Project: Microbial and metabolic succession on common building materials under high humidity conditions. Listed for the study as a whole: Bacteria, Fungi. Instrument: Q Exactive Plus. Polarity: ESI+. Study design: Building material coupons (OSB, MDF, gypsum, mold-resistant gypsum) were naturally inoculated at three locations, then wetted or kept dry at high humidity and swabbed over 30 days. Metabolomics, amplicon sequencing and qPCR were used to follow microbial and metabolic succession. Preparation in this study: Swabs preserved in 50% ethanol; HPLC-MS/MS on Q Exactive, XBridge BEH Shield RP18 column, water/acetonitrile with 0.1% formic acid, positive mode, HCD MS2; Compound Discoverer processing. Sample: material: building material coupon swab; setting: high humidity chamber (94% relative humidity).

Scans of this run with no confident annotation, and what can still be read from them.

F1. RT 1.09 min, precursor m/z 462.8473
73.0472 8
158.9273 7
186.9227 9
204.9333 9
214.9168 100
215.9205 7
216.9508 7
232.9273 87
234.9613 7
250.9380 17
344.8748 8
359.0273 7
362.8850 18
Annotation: Likely inorganic or metal-containing ion. (p = 0.80)

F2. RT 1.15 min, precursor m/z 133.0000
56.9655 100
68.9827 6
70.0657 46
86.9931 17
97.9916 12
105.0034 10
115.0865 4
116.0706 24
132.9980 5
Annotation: Not annotated.

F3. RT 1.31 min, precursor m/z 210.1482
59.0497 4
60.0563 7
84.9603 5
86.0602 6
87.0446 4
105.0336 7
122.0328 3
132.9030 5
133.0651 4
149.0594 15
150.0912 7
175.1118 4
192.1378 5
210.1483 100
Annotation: Likely formula C12H19NO2 ([M+H]+, ion C12H20NO2+). (p = 0.86).
Peaks:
- 59.0497 C3H7O+
- 86.0602 C4H8NO+
- 87.0446 C4H7O2+
- 105.0336 C7H5O+
- 133.0651 C9H9O+ (C3H11NO lost)
- 150.0912 C9H12NO+ (C3H8O lost)
- 175.1118 C12H15O+ (H2O + NH3 lost)
- 192.1378 C12H18NO+ (H2O lost)
- 210.1483 precursor

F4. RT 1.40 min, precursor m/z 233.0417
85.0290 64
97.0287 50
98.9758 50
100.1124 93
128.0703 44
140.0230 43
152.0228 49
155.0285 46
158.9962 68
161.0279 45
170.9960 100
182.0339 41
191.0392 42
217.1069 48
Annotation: Fragments with one fitting formula: 97.0287 C5H5O2+, 85.0290 C4H5O2+.

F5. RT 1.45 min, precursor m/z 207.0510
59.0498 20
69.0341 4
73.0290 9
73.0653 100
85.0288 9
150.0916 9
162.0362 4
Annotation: Formula candidates: C8H15O2S2+, score 0.24. Fragments with one fitting formula: 85.0288 C4H5O2+, 73.0653 C4H9O+, 73.0290 C3H5O2+, 59.0498 C3H7O+.

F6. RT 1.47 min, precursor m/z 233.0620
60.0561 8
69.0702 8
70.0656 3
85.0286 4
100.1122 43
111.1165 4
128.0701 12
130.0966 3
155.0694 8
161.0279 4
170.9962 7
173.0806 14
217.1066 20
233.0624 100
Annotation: Tentative composition C7H14NaO7+. This ion alone may not settle the call.

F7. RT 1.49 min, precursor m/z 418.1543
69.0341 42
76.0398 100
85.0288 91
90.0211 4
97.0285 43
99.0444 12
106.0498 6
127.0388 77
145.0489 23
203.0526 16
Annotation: Fragments with one fitting formula: 106.0498 C3H8NO3+, 99.0444 C5H7O2+, 97.0285 C5H5O2+, 85.0288 C4H5O2+, 76.0398 C2H6NO2+, 69.0341 C4H5O+.

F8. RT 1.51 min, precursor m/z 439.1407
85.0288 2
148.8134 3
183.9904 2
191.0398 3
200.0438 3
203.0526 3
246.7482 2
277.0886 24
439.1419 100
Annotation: Tentative composition C15H28NaO13+. (p = 0.74).
Structure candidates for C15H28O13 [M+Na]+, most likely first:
- 14% OCC(O)COC1OC(CO)C(OC2OC(CO)C(O)C(O)C2O)C(O)C1O
- 5% OCC(CO)OC1OC(CO)C(O)C(OC2OC(CO)C(O)C(O)C2O)C1O
- 81% not listed
Peaks:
- 85.0288 C4H5O2+
- 203.0526 C6H12NaO6+
- 277.0886 C9H18NaO8+
- 439.1419 precursor
